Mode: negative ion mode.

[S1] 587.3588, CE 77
pico m/z 62.0350, int. 52
pico m/z 71.0139, int. 73 = C3H3O2-
pico m/z 88.1173, int. 60
pico m/z 99.9625, int. 50
pico m/z 102.9225, int. 54
pico m/z 103.8918, int. 58
pico m/z 220.1472, int. 365 = C14H20O2-•
pico m/z 221.1550, int. 999 = C14H21O2-
pico m/z 236.1054, int. 845 = C13H16O4-•
pico m/z 293.1760, int. 149 = C17H25O4-
What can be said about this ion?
Tentative composition C34H51O8-. (p = 0.64). tR 1.5 min.
Chance of each structure for C17H26O4 [2M-H]-: CC(C)(C)C1=CC(O)(CCC(=O)O)C=C(C(C)(C)C)C1=O, p=30% | 2-(3,5-ditert-butyl-4-hydroxyphenoxy)propanoic acid, CC(Oc1cc(C(C)(C)C)c(O)c(C(C)(C)C)c1)C(=O)O, p=10% | other, p=60%

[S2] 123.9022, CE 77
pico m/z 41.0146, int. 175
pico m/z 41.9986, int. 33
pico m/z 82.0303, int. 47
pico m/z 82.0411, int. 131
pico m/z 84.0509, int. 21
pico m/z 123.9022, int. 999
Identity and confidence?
Not annotated. tR 1.7 min.

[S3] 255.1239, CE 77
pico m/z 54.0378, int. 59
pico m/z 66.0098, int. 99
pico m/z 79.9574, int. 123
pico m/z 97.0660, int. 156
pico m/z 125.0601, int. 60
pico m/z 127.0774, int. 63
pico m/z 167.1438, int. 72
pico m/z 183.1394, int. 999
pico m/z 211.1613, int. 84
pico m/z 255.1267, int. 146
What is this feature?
Tentative formulas, best first: C13H19O5- (score 0.59, explains 41%). The first would be C13H20O5 as [M-H]-. Under C13H19O5-: peaks explained: 183.1394 C11H19O2-, 167.1438 C11H19O-, 127.0774 C7H11O2-, 125.0601 C7H9O2-, 97.0660 C6H9O-. The spectrum may be mixed. tR 1.6 min.

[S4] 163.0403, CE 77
pico m/z 43.9057, int. 64
pico m/z 45.0600, int. 57
pico m/z 65.0146, int. 64
pico m/z 82.0412, int. 74
pico m/z 91.0555, int. 999 = C7H7- (loss of C2O3)
pico m/z 121.0521, int. 130
Identity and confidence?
Tentatively Phenylpyruvic acid, O=C(O)C(=O)Cc1ccccc1 (C9H8O3, [M-H]-). Likely class: Benzene and substituted derivatives. (p = 0.58). tR 1.7 min.
Chance of each structure for C9H8O3 [M-H]-: Phenylpyruvic acid, O=C(O)C(=O)Cc1ccccc1, p=58% | 3-hydroxy-7-methyl-3H-2-benzofuran-1-one, Cc1cccc2c1C(=O)OC2O, p=3% | other, p=39%

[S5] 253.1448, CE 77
pico m/z 165.1656, int. 45 = C12H21- (loss of C2O4)
pico m/z 209.1549, int. 999 = C13H21O2- (loss of CO2)
What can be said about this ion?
Tentatively C=C1C(=O)OC(CCCCCCCC)C1C(=O)O (C14H22O4, [M-H]-). (p = 0.60). tR 1.5 min.
Chance of each structure for C14H22O4 [M-H]-: C=C1C(=O)OC(CCCCCCCC)C1C(=O)O, p=60% | other, p=40%

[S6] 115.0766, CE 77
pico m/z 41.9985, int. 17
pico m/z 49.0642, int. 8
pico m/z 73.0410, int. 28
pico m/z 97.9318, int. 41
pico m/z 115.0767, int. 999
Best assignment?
Ion C6H11O2-, likely [M-H]- of C6H12O2; structure open. tR 1.6 min.

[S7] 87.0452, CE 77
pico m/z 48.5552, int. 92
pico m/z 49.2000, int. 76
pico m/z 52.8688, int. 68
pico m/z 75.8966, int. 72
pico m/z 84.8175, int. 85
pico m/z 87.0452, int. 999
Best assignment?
Tentative composition C4H7O2-. This scan alone may not settle the call. tR 1.6 min.

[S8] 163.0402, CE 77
pico m/z 40.2652, int. 137
pico m/z 42.9957, int. 203
pico m/z 83.9517, int. 145
pico m/z 86.8155, int. 159
pico m/z 91.0556, int. 999 = C7H7- (loss of C2O3)
pico m/z 112.1990, int. 164
Best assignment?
Ion C9H7O3-, likely [M-H]- of C9H8O3; structure open. (p = 0.93). tR 1.7 min.
Chance of each structure for C9H8O3 [M-H]-: Phenylpyruvic acid, O=C(O)C(=O)Cc1ccccc1, p=36% | 4-oxatricyclo[5.2.1.02,6]dec-1-ene-3,5-dione, O=C1OC(=O)C2C1=C1CCC2C1, p=7% | other, p=57%

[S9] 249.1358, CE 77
pico m/z 67.0303, int. 226 = C3H3N2-
pico m/z 93.0458, int. 76 = C5H5N2-
pico m/z 111.0203, int. 67 = C4H3N2O2-
pico m/z 112.0284, int. 42
pico m/z 168.0904, int. 85
pico m/z 169.0984, int. 999 = C8H13N2O2- (loss of C4H4N2)
pico m/z 181.0991, int. 63 = C9H13N2O2- (loss of C3H4N2)
pico m/z 206.1298, int. 48 = C11H16N3O- (loss of HNCO)
pico m/z 249.1352, int. 168 = precursor
Which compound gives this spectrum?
Tentatively Cyclo(histidyl-leucyl), CC(C)CC1NC(=O)C(Cc2cnc[nH]2)NC1=O or a related isomer (C12H18N4O2, [M-H]-). Likely class: Carboxylic acids and derivatives. (p = 0.67). tR 1.6 min.
Chance of each structure for C12H18N4O2 [M-H]-: Cyclo(histidyl-leucyl), CC(C)CC1NC(=O)C(Cc2cnc[nH]2)NC1=O, p=67% | other, p=33%

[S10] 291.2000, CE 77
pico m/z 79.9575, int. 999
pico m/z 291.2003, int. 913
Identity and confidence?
Tentative composition C15H31O3S-. (p = 0.52). tR 1.5 min.
Chance of each structure for C15H32O3S [M-H]-: pentadecane-1-sulfonic acid, CCCCCCCCCCCCCCCS(=O)(=O)O, p=47% | other, p=53%

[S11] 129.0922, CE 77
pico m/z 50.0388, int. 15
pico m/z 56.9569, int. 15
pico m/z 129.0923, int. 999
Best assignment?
The ion is C7H13O2-. This scan alone may not settle the call. tR 1.5 min.

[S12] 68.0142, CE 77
pico m/z 41.0146, int. 51
pico m/z 50.0037, int. 602 = C3N- (loss of H2O)
pico m/z 68.0143, int. 999 = precursor
Annotation?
Ion C3H2NO-, likely [M-H]- of C3H3NO; structure open. (p = 0.97). tR 1.5 min.
Chance of each structure for C3H3NO [M-H]-: Propiolamide, C#CC(N)=O, p=10% | 3-oxopropanenitrile, N#CCC=O, p=8% | 2-aminocycloprop-2-en-1-one, Nc1cc1=O, p=7% | Acetyl cyanide, CC(=O)C#N, p=6% | other, p=69%

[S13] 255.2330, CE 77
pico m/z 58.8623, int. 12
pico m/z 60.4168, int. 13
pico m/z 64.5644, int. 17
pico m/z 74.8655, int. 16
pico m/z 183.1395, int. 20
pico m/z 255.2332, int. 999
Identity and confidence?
The ion is C16H31O2-. This scan alone may not settle the call. tR 1.6 min.

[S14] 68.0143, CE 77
pico m/z 50.0037, int. 534 = C3N- (loss of H2O)
pico m/z 61.3565, int. 35
pico m/z 62.7643, int. 39
pico m/z 68.0143, int. 999 = precursor
Which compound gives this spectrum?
Ion C3H2NO-, likely [M-H]- of C3H3NO; structure open. This scan alone may not settle the call. (p = 0.86). tR 1.7 min.

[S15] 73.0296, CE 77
pico m/z 44.6188, int. 10
pico m/z 44.9982, int. 12 = CHO2- (loss of C2H4)
pico m/z 73.0296, int. 999 = precursor
Which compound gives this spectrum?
The ion is C3H5O2-. This scan alone may not settle the call. (p = 0.98). tR 1.5 min.
Chance of each structure for C3H6O2 [M-H]-: propionate, CCC(=O)O, p=14% | Hydroxyacetone, CC(=O)CO, p=6% | other, p=80%

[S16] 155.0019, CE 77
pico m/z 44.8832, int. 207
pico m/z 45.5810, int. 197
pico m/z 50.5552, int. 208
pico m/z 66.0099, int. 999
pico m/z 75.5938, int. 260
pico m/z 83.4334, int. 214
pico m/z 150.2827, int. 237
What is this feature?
Tentative composition C3H7O5S-. This scan alone may not settle the call. Some main peaks are unassigned, so the spectrum may be mixed. tR 1.7 min.

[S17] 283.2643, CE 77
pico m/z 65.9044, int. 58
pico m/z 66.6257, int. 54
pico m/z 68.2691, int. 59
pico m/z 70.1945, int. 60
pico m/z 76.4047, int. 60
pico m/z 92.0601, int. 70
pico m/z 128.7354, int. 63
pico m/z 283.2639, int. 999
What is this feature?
The ion is C18H35O2-. This scan alone may not settle the call. tR 1.7 min.

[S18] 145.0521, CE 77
pico m/z 50.0038, int. 62 = C3N- (loss of C4H5N3)
pico m/z 64.0194, int. 53 = C4H2N- (loss of C3H3N3)
pico m/z 77.0145, int. 110 = C4HN2- (loss of C3H4N2)
pico m/z 118.0412, int. 999 = C6H4N3- (loss of HCN)
pico m/z 145.0518, int. 344 = precursor
Identity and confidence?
Ion C7H5N4-, likely [M-H]- of C7H6N4; structure open. This scan alone may not settle the call. (p = 0.92). tR 1.5 min.

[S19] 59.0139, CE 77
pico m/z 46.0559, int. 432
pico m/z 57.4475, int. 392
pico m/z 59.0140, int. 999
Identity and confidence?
The ion is C2H3O2-. This scan alone may not settle the call. tR 1.5 min.

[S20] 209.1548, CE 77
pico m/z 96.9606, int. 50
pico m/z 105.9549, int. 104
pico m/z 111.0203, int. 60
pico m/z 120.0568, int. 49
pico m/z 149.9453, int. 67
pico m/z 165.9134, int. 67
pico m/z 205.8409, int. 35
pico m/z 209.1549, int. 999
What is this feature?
The ion is C13H21O2-. Possibly formed in the source. tR 1.6 min.

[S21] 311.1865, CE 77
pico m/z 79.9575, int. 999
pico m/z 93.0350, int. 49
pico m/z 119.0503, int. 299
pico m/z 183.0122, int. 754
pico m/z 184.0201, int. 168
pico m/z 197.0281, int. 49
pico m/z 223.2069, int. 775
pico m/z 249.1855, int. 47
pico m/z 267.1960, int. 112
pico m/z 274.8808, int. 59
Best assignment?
Ion C17H27O5-, likely [M-H]- of C17H28O5; structure open. The spectrum may be mixed. tR 1.5 min.

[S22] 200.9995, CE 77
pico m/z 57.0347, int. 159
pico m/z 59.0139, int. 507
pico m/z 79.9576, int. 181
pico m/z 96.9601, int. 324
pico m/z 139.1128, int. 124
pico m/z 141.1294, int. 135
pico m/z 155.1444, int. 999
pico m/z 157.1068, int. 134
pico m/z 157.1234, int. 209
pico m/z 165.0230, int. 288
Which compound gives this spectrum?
The ion is C5H10ClO4S-. This ion alone may not settle the call. The spectrum may be mixed. tR 1.6 min.

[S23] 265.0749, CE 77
pico m/z 59.0139, int. 433 = C2H3O2-
pico m/z 79.9574, int. 299
pico m/z 95.9525, int. 52
pico m/z 96.9602, int. 999 = HO4S-
What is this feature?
Tentative composition C10H17O6S-. (p = 0.72). tR 1.5 min.

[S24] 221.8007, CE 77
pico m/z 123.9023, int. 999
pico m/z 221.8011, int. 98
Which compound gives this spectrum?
Likely inorganic or metal-containing ion. (p = 0.65). tR 1.6 min.

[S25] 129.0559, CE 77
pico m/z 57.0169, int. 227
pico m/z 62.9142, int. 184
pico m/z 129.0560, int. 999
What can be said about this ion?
The ion is C6H9O3-. This scan alone may not settle the call. The spectrum may be mixed. tR 1.5 min.

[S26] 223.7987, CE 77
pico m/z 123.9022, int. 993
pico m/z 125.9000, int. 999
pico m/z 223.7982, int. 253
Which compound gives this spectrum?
Likely inorganic or metal-containing ion. This scan alone may not settle the call. (p = 0.78). tR 1.6 min.

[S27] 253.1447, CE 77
pico m/z 50.1306, int. 131
pico m/z 50.3907, int. 133
pico m/z 64.5625, int. 112
pico m/z 70.8020, int. 124
pico m/z 80.3813, int. 115
pico m/z 87.6973, int. 122
pico m/z 207.6910, int. 131
pico m/z 209.1554, int. 999 = C13H21O2- (loss of CO2)
Annotation?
[M-H]- of C14H22O4, probably C=C1C(=O)OC(CCCCCCCC)C1C(=O)O. This scan alone may not settle the call. (p = 0.76) The spectrum may be mixed. tR 1.6 min.
Chance of each structure for C14H22O4 [M-H]-: C=C1C(=O)OC(CCCCCCCC)C1C(=O)O, p=76% | other, p=24%

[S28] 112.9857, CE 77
pico m/z 41.9986, int. 46
pico m/z 68.9959, int. 999 = CF3- (loss of CO2)
pico m/z 112.9858, int. 77 = precursor
Annotation?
Tentatively Trifluoroacetic acid, O=C(O)C(F)(F)F or a related isomer (C2HF3O2, [M-H]-). Likely class: Carboxylic acids and derivatives. (p = 0.52). tR 1.6 min.
Chance of each structure for C2HF3O2 [M-H]-: Trifluoroacetic acid, O=C(O)C(F)(F)F, p=49% | other, p=51%

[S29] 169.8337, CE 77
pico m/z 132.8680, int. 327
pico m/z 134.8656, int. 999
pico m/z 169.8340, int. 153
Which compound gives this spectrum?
Likely inorganic or metal-containing ion. This scan alone may not settle the call. (p = 0.78). tR 1.7 min.

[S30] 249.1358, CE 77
pico m/z 67.0303, int. 213 = C3H3N2-
pico m/z 94.2360, int. 187
pico m/z 169.0984, int. 999 = C8H13N2O2- (loss of C4H4N2)
Annotation?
The ion is C12H17N4O2-. Likely class: Carboxylic acids and derivatives. (p = 0.97). tR 1.7 min.

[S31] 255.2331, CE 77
pico m/z 59.0900, int. 9
pico m/z 79.9573, int. 22
pico m/z 97.0660, int. 12 = C6H9O-
pico m/z 127.0766, int. 11 = C7H11O2-
pico m/z 154.9429, int. 9
pico m/z 157.1584, int. 10
pico m/z 183.1392, int. 128 = C11H19O2- (loss of C5H12)
pico m/z 211.1356, int. 11
pico m/z 211.1618, int. 11
pico m/z 255.2332, int. 999 = precursor
What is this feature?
The ion is C16H31O2-. This scan alone may not settle the call. (p = 0.97). tR 1.5 min.

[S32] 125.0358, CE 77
pico m/z 41.9986, int. 999 = CNO- (loss of C4H5NO)
pico m/z 125.0358, int. 421 = precursor
What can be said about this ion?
The ion is C5H5N2O2-. (p = 0.99). tR 1.6 min.

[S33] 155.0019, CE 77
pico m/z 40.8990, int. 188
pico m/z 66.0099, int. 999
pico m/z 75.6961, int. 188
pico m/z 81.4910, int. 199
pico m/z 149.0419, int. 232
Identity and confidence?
Tentative composition C3H7O5S-. This scan alone may not settle the call. Some main peaks are unassigned, so the spectrum may be mixed. tR 1.6 min.

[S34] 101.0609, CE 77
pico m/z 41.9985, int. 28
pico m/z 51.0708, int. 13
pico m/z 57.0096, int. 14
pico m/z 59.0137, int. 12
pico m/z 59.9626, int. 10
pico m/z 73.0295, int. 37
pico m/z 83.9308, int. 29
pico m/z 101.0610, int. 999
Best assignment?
Ion C5H9O2-, likely [M-H]- of C5H10O2; structure open. tR 1.5 min.

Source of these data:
MS platform: Thermo Orbitrap Exploris 240
Preparation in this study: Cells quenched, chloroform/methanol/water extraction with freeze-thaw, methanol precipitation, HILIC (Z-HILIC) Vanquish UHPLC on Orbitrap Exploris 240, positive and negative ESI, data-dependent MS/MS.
Run type: pooled QC
This injection: material: Bacterial cells
Data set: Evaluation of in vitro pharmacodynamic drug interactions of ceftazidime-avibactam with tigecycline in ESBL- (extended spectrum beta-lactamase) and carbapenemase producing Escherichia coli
